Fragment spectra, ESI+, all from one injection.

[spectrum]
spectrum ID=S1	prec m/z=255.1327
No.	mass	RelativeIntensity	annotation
1	80.050	3
2	82.064	4	C5H8N+
3	84.080	16	C5H10N+
4	94.065	9	C6H8N+
5	106.066	3
6	120.080	31	C8H10N+
7	122.059	6	C7H8NO+
8	131.085	6	C10H11+
9	132.080	5	C9H10N+
10	133.087	12
11	134.094	12
12	143.072	6
13	144.080	3
14	146.095	5	C10H12N+
15	148.074	3
16	148.111	100	C10H14N+
17	149.114	6
18	158.096	10	C11H12N+ loss of CH7NO4
19	160.101	5
20	163.124	6	C10H15N2+ loss of C2H4O4
21	175.122	37	C11H15N2+ loss of CH4O4
22	191.116	4	C11H15N2O+ loss of CH2O2 + H2O
Result: Ion C12H19N2O4+, likely [M+H]+ of C12H18N2O4; structure open. Confidence 0.89. Retention time: 1.1 min.
Possible structures for C12H18N2O4 [M+H]+ (probability): pyrraline, NC(CCCCn1c(C=O)ccc1CO)C(=O)O: 0.30; not listed: 0.70

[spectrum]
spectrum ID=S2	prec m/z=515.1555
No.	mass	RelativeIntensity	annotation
1	110.072	5
2	117.032	4
3	123.042	4
4	127.038	6	C6H7O3+
5	137.056	3
6	145.027	19	C9H5O2+
7	146.032	5
8	149.057	4
9	177.054	100	C10H9O3+
10	178.057	16
11	311.144	3
Result: Best ion formula, uncertain: C26H27O11+. Confidence 0.90. Retention time: 4.7 min.
Possible structures for C26H28O12 [M+H-H2O]+ (probability): COc1cc(C=CC(=O)OC2C(O)C(O)C(O)C(OC(=O)C=Cc3ccc(O)c(OC)c3)C2O)ccc1O: 0.09; COc1cc(C=CC(=O)OC2C(O)C(O)C(OC(=O)C=Cc3ccc(O)c(OC)c3)C(O)C2O)ccc1O: 0.06; not listed: 0.85

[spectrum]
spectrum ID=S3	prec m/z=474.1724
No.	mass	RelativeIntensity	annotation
1	132.041	15
2	195.074	7
3	242.091	5	C13H12N3O2+
4	259.116	8
5	284.114	23
6	285.115	7
7	302.122	13
8	327.119	100
9	328.118	18
10	345.131	79
11	346.134	16
Result: Likely Folinic acid, Nc1nc(=O)c2c([nH]1)NCC(CNc1ccc(C(=O)NC(CCC(=O)O)C(=O)O)cc1)N2C=O (C20H23N7O7, [M+H]+). Class: Carboxylic acids and derivatives. Confidence 0.75. Retention time: 1.7 min.
Possible structures for C20H23N7O7 [M+H]+ (probability): Folinic acid, Nc1nc(=O)c2c([nH]1)NCC(CNc1ccc(C(=O)NC(CCC(=O)O)C(=O)O)cc1)N2C=O: 0.75; CN1C(=O)c2nc(N)nc(=O)n2CC1CNc1ccc(C(=O)NC(CCC(=O)O)C(=O)O)cc1: 0.05; 10-Formyltetrahydrofolate, Nc1nc2c(c(=O)[nH]1)NC(CN(C=O)c1ccc(C(=O)NC(CCC(=O)O)C(=O)O)cc1)CN2: 0.03; not listed: 0.17

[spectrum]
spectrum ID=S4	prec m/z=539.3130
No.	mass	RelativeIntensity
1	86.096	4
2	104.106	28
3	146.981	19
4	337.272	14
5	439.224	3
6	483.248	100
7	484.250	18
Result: Losses from the precursor: C4H8 to 483.248. Low-mass fragments fit 104.106 C5H14NO+. Retention time: 6.4 min.

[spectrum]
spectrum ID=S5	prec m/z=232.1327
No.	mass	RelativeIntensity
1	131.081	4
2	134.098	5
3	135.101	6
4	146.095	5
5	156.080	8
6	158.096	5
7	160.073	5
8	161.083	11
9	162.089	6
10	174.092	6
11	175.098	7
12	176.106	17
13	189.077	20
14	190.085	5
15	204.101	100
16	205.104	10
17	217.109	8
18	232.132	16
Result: Losses from the precursor: C2H4 to 204.101. Candidate ion formulas, none certain: C14H18NO2+ (score 0.88, explains 78%). The first would be C14H17NO2 as [M+H]+. Under C14H18NO2+: peaks explained: 204.101 C12H14NO2+, 190.085 C11H12NO2+, 176.106 C11H14NO+, 174.092 C11H12NO+, 162.089 C10H12NO+, 158.096 C11H12N+, 156.080 C11H10N+, 146.095 C10H12N+. Retention time: 4.9 min.

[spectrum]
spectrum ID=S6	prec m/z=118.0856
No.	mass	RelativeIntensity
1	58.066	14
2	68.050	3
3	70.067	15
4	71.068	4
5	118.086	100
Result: The ion is C5H12NO2+. Retention time: 0.3 min.

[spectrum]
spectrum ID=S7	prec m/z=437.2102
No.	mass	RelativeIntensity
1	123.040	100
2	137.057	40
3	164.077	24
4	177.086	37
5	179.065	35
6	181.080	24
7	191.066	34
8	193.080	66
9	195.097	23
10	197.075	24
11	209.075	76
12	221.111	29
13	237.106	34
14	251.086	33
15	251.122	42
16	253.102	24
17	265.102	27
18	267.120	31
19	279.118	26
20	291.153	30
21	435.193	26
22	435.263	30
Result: Losses from the precursor: C6H10O4 to 291.153. Retention time: 10.9 min.

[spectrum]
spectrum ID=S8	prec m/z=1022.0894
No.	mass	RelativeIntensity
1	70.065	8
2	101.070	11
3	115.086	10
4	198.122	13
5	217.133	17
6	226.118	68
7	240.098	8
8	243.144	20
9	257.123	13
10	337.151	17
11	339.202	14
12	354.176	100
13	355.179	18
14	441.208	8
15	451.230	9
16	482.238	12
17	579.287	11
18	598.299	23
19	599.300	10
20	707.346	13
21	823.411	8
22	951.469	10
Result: Low-mass fragments fit 115.086 C5H11N2O+, 101.070 C4H9N2O+, 70.065 C4H8N+. Retention time: 4.5 min.

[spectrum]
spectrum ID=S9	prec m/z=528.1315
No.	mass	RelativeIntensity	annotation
1	157.045	6	C5H10NaO4+
2	161.090	4
3	162.052	4	C7H9NNaO2+
4	164.036	5
5	169.047	5
6	171.075	4
7	185.041	9	C6H10NaO5+
8	189.088	5
9	196.058	5
10	201.036	10	C6H10NaO6+
11	202.043	5
12	213.085	5	C12H14NaO2+
13	259.081	6	C11H15O7+
14	284.158	10
15	287.071	4
16	331.094	5
17	347.094	59
18	348.102	7	C15H19NNaO7+
19	365.102	30
20	366.109	6
21	393.094	3
22	528.132	100	C20H27NNaO14+ (precursor)
Result: Ion C20H27NNaO14+, likely [M+Na]+ of C20H27NO14; structure open. Confidence 0.90. Retention time: 2.5 min.
Possible structures for C20H27NO14 [M+Na]+ (probability): DIBOA + O-Hex-Hex, O=C1C(OC2OC(CO)C(OC3OC(CO)C(O)C(O)C3O)C(O)C2O)Oc2ccccc2N1O: 0.23; O=C1C(OC2OC(COC3OC(CO)C(O)C(O)C3O)C(O)C(O)C2O)Oc2ccccc2N1O (in silico): 0.14; not listed: 0.63

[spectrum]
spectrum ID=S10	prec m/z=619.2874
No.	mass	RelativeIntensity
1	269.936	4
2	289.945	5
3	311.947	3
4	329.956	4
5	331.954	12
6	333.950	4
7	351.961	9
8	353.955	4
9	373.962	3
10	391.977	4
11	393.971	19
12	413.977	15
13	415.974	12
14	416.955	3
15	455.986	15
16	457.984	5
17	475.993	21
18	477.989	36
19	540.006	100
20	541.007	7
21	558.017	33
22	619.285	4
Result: Best ion formula, uncertain: C27H49NaO12P+. Another ion of the same compound would help confirm this. Much of the strong signal is not assigned to this ion. Retention time: 6.2 min.

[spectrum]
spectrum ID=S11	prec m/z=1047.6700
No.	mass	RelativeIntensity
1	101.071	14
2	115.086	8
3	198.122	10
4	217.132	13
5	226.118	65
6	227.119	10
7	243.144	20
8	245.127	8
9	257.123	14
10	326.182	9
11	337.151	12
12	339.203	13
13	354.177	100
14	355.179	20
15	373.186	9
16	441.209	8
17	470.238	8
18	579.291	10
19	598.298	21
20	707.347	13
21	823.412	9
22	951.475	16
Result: Low-mass fragments fit 115.086 C5H11N2O+, 101.071 C4H9N2O+. Retention time: 4.5 min.

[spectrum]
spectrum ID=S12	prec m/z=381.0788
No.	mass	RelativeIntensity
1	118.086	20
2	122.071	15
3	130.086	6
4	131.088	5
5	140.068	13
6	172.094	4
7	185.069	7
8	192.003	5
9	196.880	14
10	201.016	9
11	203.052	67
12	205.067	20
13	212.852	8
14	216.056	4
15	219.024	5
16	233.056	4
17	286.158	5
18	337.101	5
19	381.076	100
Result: Losses from the precursor: C6H12O6 to 201.016. Low-mass fragments fit 118.086 C5H12NO2+. Retention time: 0.3 min.

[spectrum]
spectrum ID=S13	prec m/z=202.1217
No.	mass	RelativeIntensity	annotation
1	131.070	6
2	132.967	3
3	144.080	4
4	145.089	11
5	146.095	6	C10H12N+ loss of C3H4O
6	159.066	5
7	173.082	8
8	174.091	100	C11H12NO+ loss of C2H4
9	175.093	11
10	202.120	9	C13H16NO+ (precursor)
Result: [M+H]+ of C13H15NO; best candidate, uncertain: 6-ethoxy-2,4-dimethylquinoline, CCOc1ccc2nc(C)cc(C)c2c1. Class: Quinolines and derivatives. Confidence 0.68. Retention time: 3.5 min.
Possible structures for C13H15NO [M+H]+ (probability): 6-ethoxy-2,4-dimethylquinoline, CCOc1ccc2nc(C)cc(C)c2c1: 0.68; not listed: 0.32

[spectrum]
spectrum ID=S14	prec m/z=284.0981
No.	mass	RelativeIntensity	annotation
1	94.064	4
2	97.101	4
3	100.111	4
4	124.040	4	C6H6NO2+
5	134.096	4
6	135.028	20
7	136.014	4
8	136.071	6	C3H10N3O3+
9	152.056	100	C5H6N5O+ protonated guanine
10	153.042	11
11	154.945	4
12	183.074	6
13	239.999	4
Result: Likely Guanosine, Nc1nc2c(ncn2C2OC(CO)C(O)C2O)c(=O)[nH]1 (C10H13N5O5, [M+H]+). Confidence 0.72. Retention time: 0.5 min.
Possible structures for C10H13N5O5 [M+H]+ (probability): Guanosine, Nc1nc2c(ncn2C2OC(CO)C(O)C2O)c(=O)[nH]1: 0.72; not listed: 0.28

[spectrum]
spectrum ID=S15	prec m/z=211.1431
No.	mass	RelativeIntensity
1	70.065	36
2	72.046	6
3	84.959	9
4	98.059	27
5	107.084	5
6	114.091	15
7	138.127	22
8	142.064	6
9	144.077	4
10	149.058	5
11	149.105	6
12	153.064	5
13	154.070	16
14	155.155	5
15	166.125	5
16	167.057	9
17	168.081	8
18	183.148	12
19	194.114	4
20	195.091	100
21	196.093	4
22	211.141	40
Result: The ion is C11H19N2O2+. Retention time: 3.2 min.

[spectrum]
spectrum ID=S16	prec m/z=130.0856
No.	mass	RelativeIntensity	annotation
1	70.066	5	C4H8N+ loss of C2H4O2
2	83.060	6
3	84.045	11	C4H6NO+ loss of C2H6O
4	84.080	100	C5H10N+ loss of CH2O2
5	85.085	8
6	112.023	15
7	123.080	6
8	130.085	6	C6H12NO2+ (precursor)
Result: [M+H]+ of C6H11NO2; best candidate, uncertain: Pipecolic acid, O=C(O)C1CCCCN1. Class: Carboxylic acids and derivatives. Confidence 0.67. Retention time: 0.3 min.
Possible structures for C6H11NO2 [M+H]+ (probability): Pipecolic acid, O=C(O)C1CCCCN1: 0.67; not listed: 0.33

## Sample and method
Sample origin: Mus musculus
Instrument: maXis
Preparation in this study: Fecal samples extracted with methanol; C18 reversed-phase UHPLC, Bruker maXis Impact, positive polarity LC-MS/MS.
Extract: methanol
Method: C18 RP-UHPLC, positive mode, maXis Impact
Material: feces
Project: SEED Mouse Fecal
